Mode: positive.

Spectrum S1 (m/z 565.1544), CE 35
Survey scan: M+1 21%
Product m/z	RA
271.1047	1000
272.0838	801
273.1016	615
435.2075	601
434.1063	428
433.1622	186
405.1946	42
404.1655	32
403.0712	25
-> Tentative composition C26H29O14+. A better scan would help confirm this. Retention 45.7 min.

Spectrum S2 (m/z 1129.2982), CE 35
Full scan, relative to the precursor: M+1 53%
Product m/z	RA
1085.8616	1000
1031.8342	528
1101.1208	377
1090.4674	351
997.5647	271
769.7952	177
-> Tentative composition C52H57O28+. This ion alone may not settle the call. Some main peaks are unassigned, so the spectrum may be mixed. Retention 45.6 min.

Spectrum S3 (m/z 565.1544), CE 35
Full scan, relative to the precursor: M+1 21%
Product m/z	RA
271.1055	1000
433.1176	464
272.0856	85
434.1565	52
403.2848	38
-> Tentative composition C26H29O14+. A better scan would help confirm this. Some main peaks are unassigned, so the spectrum may be mixed. Retention 45.7 min.

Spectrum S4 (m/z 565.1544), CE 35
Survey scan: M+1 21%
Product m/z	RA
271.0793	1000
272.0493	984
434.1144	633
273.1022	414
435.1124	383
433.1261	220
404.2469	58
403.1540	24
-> Tentative composition C26H29O14+. A better scan would help confirm this. Retention 45.7 min.

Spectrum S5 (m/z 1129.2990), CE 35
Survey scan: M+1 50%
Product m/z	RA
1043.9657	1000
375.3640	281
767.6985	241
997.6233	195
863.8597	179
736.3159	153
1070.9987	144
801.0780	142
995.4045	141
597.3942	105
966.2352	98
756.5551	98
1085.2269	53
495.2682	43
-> Tentative composition C52H57O28+. This ion alone may not settle the call. Some main peaks are unassigned, so the spectrum may be mixed. Retention 45.7 min.

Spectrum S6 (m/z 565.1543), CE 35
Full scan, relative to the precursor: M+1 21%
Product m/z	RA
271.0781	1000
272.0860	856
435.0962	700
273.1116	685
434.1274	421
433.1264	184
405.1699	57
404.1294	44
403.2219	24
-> Tentative composition C26H29O14+. A better scan would help confirm this. Retention 45.7 min.

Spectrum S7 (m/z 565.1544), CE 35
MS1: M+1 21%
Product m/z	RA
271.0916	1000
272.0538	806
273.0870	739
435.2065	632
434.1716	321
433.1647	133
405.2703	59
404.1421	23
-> Tentative composition C26H29O14+. A better scan would help confirm this. Some main peaks are unassigned, so the spectrum may be mixed. Retention 45.8 min.

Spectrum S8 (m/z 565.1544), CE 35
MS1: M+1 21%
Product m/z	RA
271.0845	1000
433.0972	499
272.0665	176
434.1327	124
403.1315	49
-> Tentative composition C26H29O14+. A better scan would help confirm this. Some main peaks are unassigned, so the spectrum may be mixed. Retention 45.8 min.

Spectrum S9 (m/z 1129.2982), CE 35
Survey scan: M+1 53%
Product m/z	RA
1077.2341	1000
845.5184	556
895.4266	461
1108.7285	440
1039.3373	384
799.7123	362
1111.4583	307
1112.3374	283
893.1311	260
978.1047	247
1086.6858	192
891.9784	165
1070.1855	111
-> Tentative composition C52H57O28+. This ion alone may not settle the call. Some main peaks are unassigned, so the spectrum may be mixed. Retention 45.7 min.

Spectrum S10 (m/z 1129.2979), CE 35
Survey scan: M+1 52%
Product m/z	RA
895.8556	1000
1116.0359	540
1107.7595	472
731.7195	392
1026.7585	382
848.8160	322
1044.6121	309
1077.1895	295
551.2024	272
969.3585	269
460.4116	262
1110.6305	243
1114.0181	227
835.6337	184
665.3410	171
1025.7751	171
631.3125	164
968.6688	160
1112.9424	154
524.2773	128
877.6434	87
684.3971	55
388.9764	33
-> Tentative composition C52H57O28+. This ion alone may not settle the call. Some main peaks are unassigned, so the spectrum may be mixed. Retention 45.6 min.

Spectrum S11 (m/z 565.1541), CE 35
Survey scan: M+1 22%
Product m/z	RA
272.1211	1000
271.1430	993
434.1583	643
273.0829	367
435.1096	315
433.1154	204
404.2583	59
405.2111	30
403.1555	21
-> Tentative composition C26H29O14+. A better scan would help confirm this. Retention 45.8 min.

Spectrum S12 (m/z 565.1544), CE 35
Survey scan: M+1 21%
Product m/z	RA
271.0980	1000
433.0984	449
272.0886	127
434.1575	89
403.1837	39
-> Tentative composition C26H29O14+. A better scan would help confirm this. Retention 45.7 min.

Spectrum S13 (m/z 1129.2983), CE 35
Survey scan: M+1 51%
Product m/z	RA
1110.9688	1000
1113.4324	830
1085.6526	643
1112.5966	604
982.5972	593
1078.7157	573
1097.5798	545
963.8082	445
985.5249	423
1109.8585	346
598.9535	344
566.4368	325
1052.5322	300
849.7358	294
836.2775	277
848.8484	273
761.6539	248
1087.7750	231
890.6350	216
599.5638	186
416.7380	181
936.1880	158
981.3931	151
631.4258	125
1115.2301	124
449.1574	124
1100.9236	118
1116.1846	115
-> Tentative composition C52H57O28+. This ion alone may not settle the call. Some main peaks are unassigned, so the spectrum may be mixed. Retention 45.7 min.

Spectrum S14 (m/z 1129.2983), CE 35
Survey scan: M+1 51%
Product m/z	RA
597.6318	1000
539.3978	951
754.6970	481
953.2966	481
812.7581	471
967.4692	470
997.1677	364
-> Tentative composition C52H57O28+. This ion alone may not settle the call. Some main peaks are unassigned, so the spectrum may be mixed. Retention 45.7 min.

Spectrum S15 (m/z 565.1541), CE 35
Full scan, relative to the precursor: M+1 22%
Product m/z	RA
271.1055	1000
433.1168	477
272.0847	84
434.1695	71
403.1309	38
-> Tentative composition C26H29O14+. A better scan would help confirm this. Some main peaks are unassigned, so the spectrum may be mixed. Retention 45.8 min.

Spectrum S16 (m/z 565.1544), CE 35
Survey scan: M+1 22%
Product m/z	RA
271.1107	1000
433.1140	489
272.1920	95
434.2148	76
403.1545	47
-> Tentative composition C26H29O14+. Retention 45.8 min.
Assigned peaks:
  271.1107: C20H15O+
  433.1140: C21H21O10+
Ranked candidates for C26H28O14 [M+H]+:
  9% Ficuflavoside, O=c1cc(-c2ccc(O)cc2)oc2c(C3OC(CO)C(O)C(O)C3OC3OCC(O)(CO)C3O)c(O)cc(O)c12
  4% O=c1c(-c2ccc(O)cc2)coc2c(C3OC(CO)C(O)C(OC4OCC(O)C(O)C4O)C3O)c(O)cc(O)c12
  3% Genistein 7-O-glucoside-4'-O-apioside, O=c1c(-c2ccc(OC3OCC(O)(CO)C3O)cc2)coc2cc(OC3OC(CO)C(O)C(O)C3O)cc(O)c12
  3% CC1OC(Oc2c(-c3ccc(O)cc3)oc3cc(OC4OC(CO)C(O)C4O)cc(O)c3c2=O)C(O)C(O)C1O
  81% something else

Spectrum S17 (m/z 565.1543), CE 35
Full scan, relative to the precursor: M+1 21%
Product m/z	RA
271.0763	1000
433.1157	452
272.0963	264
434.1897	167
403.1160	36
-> Tentative composition C26H29O14+. A better scan would help confirm this. Retention 45.7 min.
Assigned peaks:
  271.0763: C19H11O2+

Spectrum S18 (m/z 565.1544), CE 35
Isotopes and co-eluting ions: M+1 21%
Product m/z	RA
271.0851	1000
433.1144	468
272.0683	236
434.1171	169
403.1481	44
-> Tentative composition C26H29O14+. A better scan would help confirm this. Some main peaks are unassigned, so the spectrum may be mixed. Retention 45.8 min.

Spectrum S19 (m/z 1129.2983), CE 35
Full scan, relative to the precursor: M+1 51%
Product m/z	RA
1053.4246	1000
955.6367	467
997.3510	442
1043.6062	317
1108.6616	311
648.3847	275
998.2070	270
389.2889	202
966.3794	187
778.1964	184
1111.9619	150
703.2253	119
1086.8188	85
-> Tentative composition C52H57O28+. This ion alone may not settle the call. Some main peaks are unassigned, so the spectrum may be mixed. Retention 45.7 min.

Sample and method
Listed for the study as a whole: Petroselinum crispum, blank sample
Acquired on: LTQ-FT (Thermo Fisher Scientific)
This injection: organism: Petroselinum crispum; treatment: cultivation shelf grown, 15N labeled; tissue: shoot
Study: LC-MS analysis of parsley
Repository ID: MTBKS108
